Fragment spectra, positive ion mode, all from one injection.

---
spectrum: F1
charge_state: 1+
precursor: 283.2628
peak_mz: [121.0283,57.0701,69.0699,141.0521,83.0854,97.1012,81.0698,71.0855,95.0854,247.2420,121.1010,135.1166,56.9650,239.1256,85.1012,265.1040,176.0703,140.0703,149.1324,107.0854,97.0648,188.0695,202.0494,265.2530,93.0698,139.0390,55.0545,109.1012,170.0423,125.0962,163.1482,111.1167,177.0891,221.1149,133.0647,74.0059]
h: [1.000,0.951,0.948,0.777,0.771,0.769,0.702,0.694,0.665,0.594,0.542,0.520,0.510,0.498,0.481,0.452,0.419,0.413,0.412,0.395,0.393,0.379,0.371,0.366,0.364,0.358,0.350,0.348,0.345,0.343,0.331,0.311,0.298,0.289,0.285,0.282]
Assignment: Losses from the precursor: H2O to 265.2530, 2 H2O to 247.2420. Fragments with one fitting formula: 125.0962 C8H13O+, 111.1167 C8H15+, 109.1012 C8H13+, 97.1012 C7H13+, 97.0648 C6H9O+, 95.0854 C7H11+, 85.1012 C6H13+, 83.0854 C6H11+, 81.0698 C6H9+, 71.0855 C5H11+, 69.0699 C5H9+, 57.0701 C4H9+, 55.0545 C4H7+. RT = 2.1 min

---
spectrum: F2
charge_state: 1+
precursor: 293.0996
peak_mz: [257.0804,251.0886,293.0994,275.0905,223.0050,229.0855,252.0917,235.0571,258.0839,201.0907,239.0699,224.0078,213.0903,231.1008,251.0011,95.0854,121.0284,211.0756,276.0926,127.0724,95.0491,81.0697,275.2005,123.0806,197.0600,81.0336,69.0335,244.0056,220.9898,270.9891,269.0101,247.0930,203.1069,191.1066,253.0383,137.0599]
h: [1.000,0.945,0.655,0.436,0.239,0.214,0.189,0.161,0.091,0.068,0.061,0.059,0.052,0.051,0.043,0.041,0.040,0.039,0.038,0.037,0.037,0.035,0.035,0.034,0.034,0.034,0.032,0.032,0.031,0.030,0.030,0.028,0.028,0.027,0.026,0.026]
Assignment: Ion formula probably C13H18NaO6+. This ion alone may not settle the call. RT = 2.1 min

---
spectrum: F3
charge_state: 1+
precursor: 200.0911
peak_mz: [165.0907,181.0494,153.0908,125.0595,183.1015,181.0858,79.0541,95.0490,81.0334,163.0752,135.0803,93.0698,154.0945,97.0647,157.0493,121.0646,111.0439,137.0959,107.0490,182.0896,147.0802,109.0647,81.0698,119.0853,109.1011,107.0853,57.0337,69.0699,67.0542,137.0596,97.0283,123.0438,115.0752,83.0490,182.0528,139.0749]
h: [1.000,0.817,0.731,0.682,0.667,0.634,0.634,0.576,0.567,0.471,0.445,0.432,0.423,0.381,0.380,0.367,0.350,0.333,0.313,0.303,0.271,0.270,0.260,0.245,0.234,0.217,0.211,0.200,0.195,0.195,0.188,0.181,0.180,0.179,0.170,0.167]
annotation: [null,null,null,"C7H9O2+",null,null,"C6H7+","C6H7O+","C5H5O+",null,null,"C7H9+",null,"C6H9O+","C7H9O4+","C8H9O+","C6H7O2+",null,"C7H7O+",null,null,"C7H9O+","C6H9+",null,"C8H13+","C8H11+","C3H5O+","C5H9+","C5H7+","C8H9O2+","C5H5O2+","C7H7O2+","C6H11O2+","C5H7O+",null,"C8H11O2+"]
Assignment: Ion formula probably C9H14NO4+. (p = 0.52). RT = 2.1 min

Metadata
MS platform: Q Exactive
Study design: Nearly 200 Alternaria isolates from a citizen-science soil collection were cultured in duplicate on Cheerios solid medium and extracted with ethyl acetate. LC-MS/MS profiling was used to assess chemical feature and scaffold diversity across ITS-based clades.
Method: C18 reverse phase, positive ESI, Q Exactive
Run type: pooled QC
Data set: Chemical and Genetic Fungal Diversity
Keywords: LCMS, ALTERNARIA
MassIVE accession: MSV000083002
